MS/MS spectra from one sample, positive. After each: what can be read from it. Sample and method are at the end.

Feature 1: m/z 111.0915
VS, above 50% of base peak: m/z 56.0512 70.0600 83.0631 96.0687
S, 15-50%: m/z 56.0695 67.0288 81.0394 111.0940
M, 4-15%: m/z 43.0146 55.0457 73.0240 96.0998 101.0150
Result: Tentative composition C6H11N2+. A better scan would help confirm this. Some main peaks are unassigned, so the spectrum may be mixed. It comes off at 8.8 min.

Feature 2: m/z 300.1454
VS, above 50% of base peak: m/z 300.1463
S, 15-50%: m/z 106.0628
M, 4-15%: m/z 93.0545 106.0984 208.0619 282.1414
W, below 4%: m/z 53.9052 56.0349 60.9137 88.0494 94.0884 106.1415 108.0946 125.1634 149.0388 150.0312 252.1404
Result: Losses from the precursor: CH4S to 252.1404. Fragments with one fitting formula: 93.0545 C3H9O3+. It comes off at 8.8 min.

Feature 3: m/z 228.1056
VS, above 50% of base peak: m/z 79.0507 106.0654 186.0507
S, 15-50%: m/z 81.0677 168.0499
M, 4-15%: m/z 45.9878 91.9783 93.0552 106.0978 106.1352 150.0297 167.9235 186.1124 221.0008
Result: Tentative composition C11H18NO2S+. A better scan would help confirm this. Some main peaks are unassigned, so the spectrum may be mixed. It comes off at 8.8 min.

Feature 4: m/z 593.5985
VS, above 50% of base peak: m/z 310.3089 [C20H40NO+]
S, 15-50%: m/z 309.3264 [C20H41N2+] 327.3367 [C20H43N2O+] 593.6017 [C38H77N2O2+ precursor]
M, 4-15%: m/z 44.9039 57.0692 [C4H9+] 207.7936 289.7940 311.3116 322.2104 327.2057 336.2527 338.3351 514.2635 514.6506 559.3180
W, below 4%: m/z 44.0268 326.9647
Result: [M+H]+ of C38H76N2O2; a weak lead is CCCCCCCCCCCCCCCCCC(=O)NCCNC(=O)CCCCCCCCCCCCCCCCC or something close to it. Class: Fatty Acyls. A better scan would help confirm this. (p = 0.61). It comes off at 8.8 min.
Candidates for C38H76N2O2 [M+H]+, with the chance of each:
- CCCCCCCCCCCCCCCCCC(=O)NCCNC(=O)CCCCCCCCCCCCCCCCC 0.61
- other 0.39

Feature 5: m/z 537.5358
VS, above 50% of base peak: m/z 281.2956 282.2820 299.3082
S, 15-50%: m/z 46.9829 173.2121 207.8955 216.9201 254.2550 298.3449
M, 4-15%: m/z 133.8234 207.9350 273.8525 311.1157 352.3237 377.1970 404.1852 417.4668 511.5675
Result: C34H69N2O2+; most likely C34H68N2O2 as [M+H]+. No structure assigned. Some main peaks are unassigned, so the spectrum may be mixed. It comes off at 8.8 min.

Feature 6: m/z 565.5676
VS, above 50% of base peak: m/z 282.2719 310.3103 [C20H40NO+]
S, 15-50%: m/z 281.2899 299.3092
M, 4-15%: m/z 59.0642 145.0385 268.0143 280.2976 [C19H38N+] 309.3291 311.3089 327.3088 327.3494 480.3966 482.0060 503.8019
W, below 4%: m/z 371.3772 491.3991 554.5793
Result: [M+H]+ of C36H72N2O2; a weak lead is N-[4-(hexadecanoylamino)butyl]hexadecanamide, CCCCCCCCCCCCCCCC(=O)NCCCCNC(=O)CCCCCCCCCCCCCCC or something close to it. A better scan would help confirm this. (p = 0.51). It comes off at 8.9 min.
Candidates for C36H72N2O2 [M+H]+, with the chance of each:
- N-[4-(hexadecanoylamino)butyl]hexadecanamide, CCCCCCCCCCCCCCCC(=O)NCCCCNC(=O)CCCCCCCCCCCCCCC 0.31
- N-[2-(hexadecanoylamino)ethyl]octadecanamide, CCCCCCCCCCCCCCCCCC(=O)NCCNC(=O)CCCCCCCCCCCCCCC 0.18
- other 0.51

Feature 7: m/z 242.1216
VS, above 50% of base peak: m/z 106.0650 [C7H8N+]
S, 15-50%: m/z 78.9867 93.0555 182.0577
M, 4-15%: m/z 79.0280 106.1377
W, below 4%: m/z 69.9513 81.8826 92.0519
Result: C12H20NO2S+; most likely C12H19NO2S as [M+H]+. No structure assigned. Class: Benzene and substituted derivatives. A better scan would help confirm this. (p = 0.79). It comes off at 8.9 min.

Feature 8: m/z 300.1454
VS, above 50% of base peak: m/z 106.0649 [C7H8N+] 300.1422 [C14H22NO6+ precursor]
S, 15-50%: m/z 78.0325 93.0560 [C6H7N+•]
M, 4-15%: m/z 93.0835 149.8169 151.0551 234.0751 [C12H12NO4+ (C2H10O2 lost)] 254.0732 264.1277 282.1376
W, below 4%: m/z 60.9970 78.0614 200.0849 282.1701
Result: Tentative composition C14H22NO6+. This spectrum alone may not be enough to confirm it. (p = 0.59). It comes off at 8.9 min.

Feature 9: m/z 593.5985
VS, above 50% of base peak: m/z 310.3082 [C20H40NO+]
S, 15-50%: m/z 309.3264 [C20H41N2+] 327.3349 [C20H43N2O+]
M, 4-15%: m/z 133.0849 178.1452 [C11H18N2+•] 344.9876 359.8052 443.3342 448.4457
W, below 4%: m/z 181.9895 215.8905 227.9198 294.7305 311.3253 443.4915 462.1922 482.6801 567.5283
Result: [M+H]+ of C38H76N2O2; a weak lead is CCCCCCCCCCCCCCCCCC(=O)NCCNC(=O)CCCCCCCCCCCCCCCCC or something close to it. Class: Fatty Acyls. A better scan would help confirm this. (p = 0.61). It comes off at 9.0 min.
Candidates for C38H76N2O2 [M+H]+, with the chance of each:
- CCCCCCCCCCCCCCCCCC(=O)NCCNC(=O)CCCCCCCCCCCCCCCCC 0.61
- other 0.39

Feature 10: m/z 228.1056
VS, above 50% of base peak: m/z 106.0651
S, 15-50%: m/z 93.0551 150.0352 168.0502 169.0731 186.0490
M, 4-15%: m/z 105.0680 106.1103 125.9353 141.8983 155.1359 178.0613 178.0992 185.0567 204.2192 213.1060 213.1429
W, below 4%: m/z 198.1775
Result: Tentative composition C11H18NO2S+. A better scan would help confirm this. Some main peaks are unassigned, so the spectrum may be mixed. It comes off at 9.0 min.

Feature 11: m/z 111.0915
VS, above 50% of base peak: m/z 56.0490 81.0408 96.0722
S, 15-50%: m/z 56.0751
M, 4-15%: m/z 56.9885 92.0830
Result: Composition C6H11N2+; not identified further. Some main peaks are unassigned, so the spectrum may be mixed. It comes off at 9.0 min.

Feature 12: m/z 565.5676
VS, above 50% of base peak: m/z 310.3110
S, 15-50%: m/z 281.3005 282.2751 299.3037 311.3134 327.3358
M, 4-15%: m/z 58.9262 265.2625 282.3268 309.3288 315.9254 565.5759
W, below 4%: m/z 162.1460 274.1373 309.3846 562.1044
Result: Composition C36H73N2O2+; not identified further. A better scan would help confirm this. It comes off at 9.0 min.

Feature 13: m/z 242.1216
VS, above 50% of base peak: m/z 106.0642 [C7H8N+]
M, 4-15%: m/z 59.0488 [C3H7O+] 59.0686 78.9682 78.9887 93.0655 152.0476 152.0851 178.0626 198.0864
W, below 4%: m/z 150.0358 170.0602
Result: C12H20NO2S+; most likely C12H19NO2S as [M+H]+. No structure assigned. Class: Benzene and substituted derivatives. (p = 0.85). It comes off at 9.1 min.

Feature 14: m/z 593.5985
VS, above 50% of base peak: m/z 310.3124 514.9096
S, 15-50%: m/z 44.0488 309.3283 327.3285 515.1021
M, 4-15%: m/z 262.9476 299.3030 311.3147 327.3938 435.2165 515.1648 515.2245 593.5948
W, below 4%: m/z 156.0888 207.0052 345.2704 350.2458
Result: Tentative composition C38H77N2O2+. It comes off at 9.1 min.

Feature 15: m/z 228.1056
VS, above 50% of base peak: m/z 106.0648 [C7H8N+]
S, 15-50%: m/z 139.0749 [C8H11O2+ (C3H7NS lost)] 186.0558
M, 4-15%: m/z 51.9415 91.9831 93.0552 95.0889 108.8449 168.0545 199.2558 204.1462
Result: Tentative composition C11H18NO2S+. This spectrum alone may not be enough to confirm it. (p = 0.79). It comes off at 9.1 min.

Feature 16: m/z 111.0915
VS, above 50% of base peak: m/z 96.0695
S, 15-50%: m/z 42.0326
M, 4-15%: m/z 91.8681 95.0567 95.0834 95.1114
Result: Tentative composition C6H11N2+. A better scan would help confirm this. It comes off at 9.2 min.

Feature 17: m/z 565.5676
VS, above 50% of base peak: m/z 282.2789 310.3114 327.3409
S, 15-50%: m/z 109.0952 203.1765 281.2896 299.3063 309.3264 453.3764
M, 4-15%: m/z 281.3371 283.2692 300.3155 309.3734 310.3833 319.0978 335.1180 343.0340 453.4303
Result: Tentative composition C36H73N2O2+. It comes off at 9.2 min.

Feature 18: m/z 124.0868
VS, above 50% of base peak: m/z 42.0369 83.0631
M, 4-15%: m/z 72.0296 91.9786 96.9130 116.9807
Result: Composition C6H10N3+; not identified further. A better scan would help confirm this. Some main peaks are unassigned, so the spectrum may be mixed. It comes off at 9.2 min.

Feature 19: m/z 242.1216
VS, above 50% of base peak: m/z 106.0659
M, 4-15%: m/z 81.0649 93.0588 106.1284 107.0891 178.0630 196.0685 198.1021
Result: Tentative composition C12H20NO2S+. A better scan would help confirm this. It comes off at 9.2 min.

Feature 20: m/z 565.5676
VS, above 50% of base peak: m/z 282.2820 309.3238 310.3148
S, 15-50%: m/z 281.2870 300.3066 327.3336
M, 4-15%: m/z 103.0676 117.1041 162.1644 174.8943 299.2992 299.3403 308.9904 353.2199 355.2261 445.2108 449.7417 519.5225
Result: Tentative composition C36H73N2O2+. A better scan would help confirm this. Some main peaks are unassigned, so the spectrum may be mixed. It comes off at 9.3 min.

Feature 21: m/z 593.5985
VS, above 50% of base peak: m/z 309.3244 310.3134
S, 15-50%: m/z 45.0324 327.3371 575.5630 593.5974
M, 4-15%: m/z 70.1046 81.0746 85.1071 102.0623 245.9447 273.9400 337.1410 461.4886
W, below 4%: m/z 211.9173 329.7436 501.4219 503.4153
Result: C38H77N2O2+; most likely C38H76N2O2 as [M+H]+. No structure assigned. It comes off at 9.4 min.

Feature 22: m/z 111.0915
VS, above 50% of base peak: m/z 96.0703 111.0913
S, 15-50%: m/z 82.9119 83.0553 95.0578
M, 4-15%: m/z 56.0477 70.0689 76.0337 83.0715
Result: Tentative composition C6H11N2+. Some main peaks are unassigned, so the spectrum may be mixed. It comes off at 9.5 min.

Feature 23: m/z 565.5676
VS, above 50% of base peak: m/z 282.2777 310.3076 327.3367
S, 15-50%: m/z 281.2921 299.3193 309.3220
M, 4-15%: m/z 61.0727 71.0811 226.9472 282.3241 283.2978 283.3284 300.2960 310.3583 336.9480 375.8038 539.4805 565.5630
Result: Tentative composition C36H73N2O2+. A better scan would help confirm this. It comes off at 9.6 min.

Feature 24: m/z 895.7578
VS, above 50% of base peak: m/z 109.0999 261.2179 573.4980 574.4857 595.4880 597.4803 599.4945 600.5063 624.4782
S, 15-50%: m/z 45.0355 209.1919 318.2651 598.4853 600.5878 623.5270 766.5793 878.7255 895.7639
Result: Composition C57H100NO6+; not identified further. The selected precursor is its M+1 isotope peak. It comes off at 9.6 min.

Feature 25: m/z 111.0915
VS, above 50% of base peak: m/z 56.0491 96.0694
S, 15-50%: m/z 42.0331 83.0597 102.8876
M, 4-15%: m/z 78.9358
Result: Possibly a dimer of the ion at 56.0491. Losses from the precursor: C2H4 to 83.0597. Fragments with one fitting formula: 83.0597 C4H7N2+, 56.0491 C3H6N+, 42.0331 C2H4N+. It comes off at 9.7 min.

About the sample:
Species: Canis lupus familiaris
Material: ileum contents (pooled)
Method: LC-QTOF CSH column, positive mode, MS/MS
Study: Metabolomics Workbench ST000328 - GNPS - Primary metabolites at different points along dog gastrointestinal tract (CSH chromatography)
Tags: Metabolomics Workbench, ST000328, Metabolomics
Repository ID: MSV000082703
